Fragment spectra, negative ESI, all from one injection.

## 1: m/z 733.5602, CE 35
113.0237	100	C5H5O3-
131.0341	6	C5H7O4-
281.2470	41	C18H33O2-
304.3555	2
333.2757	2
463.2841	3
465.2843	2
469.3151	40	C26H45O7-
481.7279	3
498.1902	2
555.3312	3
579.3555	2
596.1487	2
627.5208	3
687.4313	4
687.5794	3
696.3346	2
733.5598	54	C44H77O8- precursor
Interpretation: C44H77O8-; most likely C44H78O8 as [M-H]-. No structure assigned. Class: Glycerolipids. RT = 458 s

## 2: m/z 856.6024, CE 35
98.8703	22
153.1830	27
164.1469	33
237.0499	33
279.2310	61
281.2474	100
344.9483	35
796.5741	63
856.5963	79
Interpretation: Best ion formula, uncertain: C47H87NO10P-. RT = 458 s

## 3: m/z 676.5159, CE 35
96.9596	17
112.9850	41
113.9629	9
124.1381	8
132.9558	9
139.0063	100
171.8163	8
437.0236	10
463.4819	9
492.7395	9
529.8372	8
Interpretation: The ion is C38H71NNaO7-. Another ion of the same compound would help confirm this. Much of the strong signal is not assigned to this ion. RT = 469 s

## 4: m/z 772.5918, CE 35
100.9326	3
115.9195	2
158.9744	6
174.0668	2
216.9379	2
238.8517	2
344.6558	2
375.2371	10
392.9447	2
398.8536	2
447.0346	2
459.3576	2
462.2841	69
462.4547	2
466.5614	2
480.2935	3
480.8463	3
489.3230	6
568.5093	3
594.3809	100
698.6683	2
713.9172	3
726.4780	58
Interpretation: Best ion formula, uncertain: C43H82NO10-. A better scan would help confirm this. Much of the strong signal is not assigned to this ion. RT = 472 s

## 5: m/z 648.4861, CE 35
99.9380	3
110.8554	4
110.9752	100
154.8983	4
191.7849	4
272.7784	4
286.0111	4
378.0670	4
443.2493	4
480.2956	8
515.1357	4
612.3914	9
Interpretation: Tentative formulas, best first: C35H72NO5P2- 0.19. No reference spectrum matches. RT = 466 s

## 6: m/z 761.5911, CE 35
97.0652	6	C6H9O-
123.0810	4
125.0964	100	C8H13O-
187.0965	54	C9H15O4-
225.1117	3
243.1222	24	C12H19O5-
253.2158	57	C16H29O2-
255.2307	5	C16H31O2-
261.1329	22	C12H21O6-
279.2311	6	C18H31O2-
281.2469	82	C18H33O2-
497.3462	61	C28H49O7-
499.3625	5	C28H51O7-
523.3615	9	C30H51O7-
525.3772	71	C30H53O7-
761.5899	97	C46H81O8- precursor
Interpretation: Best ion formula, uncertain: C46H81O8-. RT = 460 s

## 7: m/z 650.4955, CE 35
112.9850	100	C2F3O2-
Interpretation: A weak lead: Cer 34:1;O2, C34H67NO3, [M+CF3COO]-. Another ion of the same compound would help confirm this. RT = 464 s

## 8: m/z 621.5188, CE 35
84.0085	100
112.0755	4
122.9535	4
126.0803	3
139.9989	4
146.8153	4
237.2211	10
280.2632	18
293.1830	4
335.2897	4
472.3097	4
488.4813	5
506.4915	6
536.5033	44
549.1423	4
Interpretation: Tentative formulas, best first: C37H69N2O5- 0.47. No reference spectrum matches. RT = 465 s

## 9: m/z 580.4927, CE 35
176.8799	14
274.2085	16
281.7439	16
357.3716	15	C23H49O2-
407.4989	14
438.2696	15
504.4767	100	C33H62NO2- loss of C2H4O3
Interpretation: Best ion formula, uncertain: C35H66NO5-. RT = 460 s

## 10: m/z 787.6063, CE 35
97.0652	5	C6H9O-
123.0808	3
125.0965	87	C8H13O-
169.0858	2
187.0965	44	C9H15O4-
225.1123	2
243.1224	23	C12H19O5-
261.1329	22	C12H21O6-
279.2315	68	C18H31O2-
281.2471	87	C18H33O2-
523.3619	60	C30H51O7-
525.3776	77	C30H53O7-
787.6058	100	C48H83O8- precursor
Interpretation: Best ion formula, uncertain: C48H83O8-. RT = 467 s

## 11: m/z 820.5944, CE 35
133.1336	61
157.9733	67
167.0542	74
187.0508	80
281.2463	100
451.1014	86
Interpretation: Best ion formula, uncertain: C44H85NO10P-. Class: Glycerophospholipids. The selected precursor is its M+2 isotope peak. The spectrum may be mixed. RT = 471 s

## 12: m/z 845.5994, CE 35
99.0081	24
103.0603	7
112.9849	34	C2H2NaO4-
125.0965	10	C8H13O-
135.8771	8
165.0522	11
181.1222	14	C11H17O2-
207.1019	19
225.1118	85
243.1222	32
281.2471	99
317.1584	12
561.2130	13
581.4038	100
631.5903	11
655.3999	15
668.4521	12
694.3818	12
707.5858	12
717.5876	26
Interpretation: Best ion formula, uncertain: C43H87N2NaO10P-. Another ion of the same compound would help confirm this. The spectrum may be mixed. RT = 465 s

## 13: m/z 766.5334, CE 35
92.1221	14
144.1405	18
156.9722	19
160.0134	21
283.2624	36	C18H35O2-
303.2313	100	C20H31O2-
308.1633	29
355.8077	29
422.4077	24
471.3595	24	C27H52O4P-
472.9111	26
486.8175	24
525.3144	32
562.2634	26
628.5211	34
629.5231	24	C37H74O5P-
630.5230	80
640.9462	25
646.0015	26
716.5771	30
720.5731	68
766.5353	83	C43H77NO8P- precursor
Interpretation: A weak lead: PE 38:4, C43H78NO8P, [M-H]-. A better scan would help confirm this. RT = 458 s

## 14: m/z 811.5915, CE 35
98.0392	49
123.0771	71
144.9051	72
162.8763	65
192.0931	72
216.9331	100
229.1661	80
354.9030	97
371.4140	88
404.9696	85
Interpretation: Best ion formula, uncertain: C43H85N2NaO8P-. Another ion of the same compound would help confirm this. RT = 470 s

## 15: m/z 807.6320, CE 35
97.0652	3
125.0964	53	C8H13O-
187.0965	28
243.1223	14
253.2159	35	C16H29O2-
255.2315	5	C16H31O2-
261.1328	15
279.2315	4
281.2470	49	C18H33O2-
497.3462	31	C27H50N2O4P-
499.3617	5	C27H52N2O4P-
523.3619	2
525.3773	39	C29H54N2O4P-
628.5210	2
629.5202	5
761.5905	100	C45H82N2O5P- loss of C2H6O
807.6314	8	C47H88N2O6P- precursor
Interpretation: Best ion formula, uncertain: C47H88N2O6P-. Another ion of the same compound would help confirm this. The spectrum may be mixed. RT = 462 s

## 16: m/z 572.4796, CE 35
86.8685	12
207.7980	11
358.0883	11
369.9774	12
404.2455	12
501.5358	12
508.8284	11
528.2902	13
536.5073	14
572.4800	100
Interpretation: The ion is C34H67ClNO3-. Another ion of the same compound would help confirm this. RT = 467 s

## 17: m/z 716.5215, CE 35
133.0462	14
142.0559	19
168.0209	17
195.0570	14
255.2327	37	C16H31O2-
269.0460	17
270.6997	14
281.2492	100	C18H33O2-
296.0962	16
303.0303	17
308.3027	16
551.6371	16
716.5254	74	C39H75NO8P- precursor
Interpretation: C39H75NO8P-; most likely C39H76NO8P as [M-H]-. No structure assigned. RT = 460 s

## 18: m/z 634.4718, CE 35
96.9595	100	HO4S-
96.9690	38
252.8719	5
404.2723	6
466.0415	5
Interpretation: Best ion formula, uncertain: C34H68NO7S-. RT = 464 s.
Ranked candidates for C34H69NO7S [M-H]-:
- CCCCCCCCCCCCCCCC(=O)NC(CO)C(O)C(CCCCCCCCCCCCCC)OS(=O)(=O)O: 0.26
- not listed: 0.74

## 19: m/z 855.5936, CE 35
92.9316	1
95.0684	2
125.0963	27	C8H13O-
142.1794	3
187.0964	15	C9H15O4-
194.1035	3
243.1219	9
261.1327	9
279.2313	24
281.2469	29
287.7932	4
299.6811	3
523.3618	13
525.3779	11
545.3431	5
547.3575	7
775.5817	4	C48H80NaO6- loss of CH4O4
787.6058	26
795.6276	7
855.5931	100	C49H84NaO10- precursor
Interpretation: Best ion formula, uncertain: C49H84NaO10-. RT = 469 s

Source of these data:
Species: Homo sapiens
MS platform: Obitrap ID-X Tribrid
Time: 2-10 days (fresh, pre-placement)
Clinical group: deceased body donor
Method: HILIC, negative ESI, metabolomics
Material: tibial bone
Decomposition stage: Fresh
Study: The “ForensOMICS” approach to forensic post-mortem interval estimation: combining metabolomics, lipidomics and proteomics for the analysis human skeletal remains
